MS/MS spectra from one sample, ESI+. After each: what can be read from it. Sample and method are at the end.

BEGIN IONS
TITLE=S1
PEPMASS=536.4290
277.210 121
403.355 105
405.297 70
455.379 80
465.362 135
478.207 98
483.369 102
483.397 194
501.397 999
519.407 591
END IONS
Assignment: Best ion formula, uncertain: C32H58NO5+. This scan alone may not settle the call. Retention 1.5 min.
Peak formulas, by exact mass: 519.407: C32H55O5+ (NH3 lost); 501.397: C32H53O4+ (H2O + NH3 lost)

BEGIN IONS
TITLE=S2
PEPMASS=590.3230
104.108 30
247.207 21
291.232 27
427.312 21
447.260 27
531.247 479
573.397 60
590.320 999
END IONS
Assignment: Likely the lipid LPC 22:6 (C30H50NO7P, [M+Na]+). Retention 1.3 min.
Peak formulas, by exact mass: 590.320: precursor; 531.247: C27H41NaO7P+ (C3H9N lost); 291.232: C19H31O2+; 247.207: C17H27O+; 104.108: C5H14NO+

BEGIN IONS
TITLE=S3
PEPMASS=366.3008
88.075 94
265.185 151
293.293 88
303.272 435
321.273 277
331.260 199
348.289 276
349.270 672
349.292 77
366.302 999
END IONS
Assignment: Composition C22H40NO3+; not identified further. Retention 1.3 min.

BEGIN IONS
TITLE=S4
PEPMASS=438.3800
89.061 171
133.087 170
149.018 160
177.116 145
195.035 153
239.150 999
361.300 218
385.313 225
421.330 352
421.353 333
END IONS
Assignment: Mass differences fit NH3 to 421.353. Small ions: 133.087 C6H13O3+, 89.061 C4H9O2+. Commonly read as 133.087 (polyethylene glycol unit), 89.061 (polyethylene glycol unit), though other structures fit. Formula: undetermined. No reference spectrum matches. Retention 1.3 min.

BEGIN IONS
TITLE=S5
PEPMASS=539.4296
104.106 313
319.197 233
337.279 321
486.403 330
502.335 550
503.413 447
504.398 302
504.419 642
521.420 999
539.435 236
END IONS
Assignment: Best ion formula, uncertain: C32H59O6+. Retention 1.4 min.

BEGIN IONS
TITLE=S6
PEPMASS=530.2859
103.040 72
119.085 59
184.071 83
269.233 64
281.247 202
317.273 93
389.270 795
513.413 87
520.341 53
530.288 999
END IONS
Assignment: Best ion formula, uncertain: C26H45NO8P+. This scan alone may not settle the call. Retention 1.4 min.
Peak formulas, by exact mass: 530.288: precursor; 389.270: C24H37O4+ (C2H8NO4P lost); 317.273: C21H35NO+•; 281.247: C18H33O2+; 119.085: C9H11+; 103.040: C4H7O3+

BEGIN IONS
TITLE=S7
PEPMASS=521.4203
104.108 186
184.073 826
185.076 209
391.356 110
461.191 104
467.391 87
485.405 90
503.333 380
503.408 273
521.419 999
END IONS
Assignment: Mass differences fit 3 H2O to 467.391. Small ions: 104.108 C5H14NO+. Commonly read as 104.108 (choline), though other structures fit. Formula: undetermined. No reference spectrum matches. Retention 1.6 min.

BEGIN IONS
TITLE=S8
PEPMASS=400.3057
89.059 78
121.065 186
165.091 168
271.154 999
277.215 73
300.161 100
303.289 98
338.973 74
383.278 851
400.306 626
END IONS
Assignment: Tentatively Triton X-45(n=4), CC(C)(C)CC(C)(C)c1ccc(OCCOCCOCCOCCO)cc1 (C22H38O5, [M+NH4]+). This scan alone may not settle the call. Retention 1.3 min.
Peak formulas, by exact mass: 400.306: precursor; 303.289: C18H39O3+ (C4H3NO2 lost); 271.154: C14H23O5+ (C8H19N lost); 165.091: C10H13O2+; 121.065: C8H9O+
Structure candidates for C22H38O5 [M+NH4]+, most likely first: 55% Triton X-45(n=4), CC(C)(C)CC(C)(C)c1ccc(OCCOCCOCCOCCO)cc1; 3% CCCCCC(C)(C)c1ccc(OCCOCCOCCOCCO)cc1; 42% none of these

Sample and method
Sample origin: Homo sapiens
Method: positive mode QTOF
Material: fasted plasma
Clinical group: bipolar disorder (type I)
Study: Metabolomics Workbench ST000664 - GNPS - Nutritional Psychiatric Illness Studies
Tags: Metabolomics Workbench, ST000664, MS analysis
